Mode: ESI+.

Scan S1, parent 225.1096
55.0553 | 49% "C4H7+"
67.0552 | 61% "C5H7+"
79.0550 | 72% "C6H7+"
81.0707 | 59% "C6H9+"
84.9604 | 45%
91.0550 | 69% "C7H7+"
97.0081 | 48%
99.0039 | 100%
105.0704 | 45% "C8H9+"
109.0650 | 40% "C7H9O+"
Result: Likely formula C10H18O4 ([M+Na]+, ion C10H18NaO4+). This ion alone may not settle the call. RT 6.7 min.

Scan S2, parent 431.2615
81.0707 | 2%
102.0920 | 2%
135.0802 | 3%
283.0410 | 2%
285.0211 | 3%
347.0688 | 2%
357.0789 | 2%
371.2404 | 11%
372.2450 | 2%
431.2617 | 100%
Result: Fragments with one fitting formula: 102.0920 C5H12NO+, 81.0707 C6H9+. No confident formula. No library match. RT 6.7 min.

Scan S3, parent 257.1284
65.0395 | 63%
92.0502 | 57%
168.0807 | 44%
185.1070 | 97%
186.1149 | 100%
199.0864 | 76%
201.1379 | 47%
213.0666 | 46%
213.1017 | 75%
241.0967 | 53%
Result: Ion formula probably C15H17N2O2+. This spectrum alone may not be enough to confirm it. RT 6.7 min.

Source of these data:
Organism: Desmonostoc muscorum
Acquired on: Q Exactive Focus
Preparation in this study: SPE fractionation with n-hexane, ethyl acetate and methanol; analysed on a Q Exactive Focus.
Strain: LEGE 12446
Method: Q Exactive Focus
Material: cyanobacterial biomass extract
Title: Desmonostoc muscorum LEGE 12446
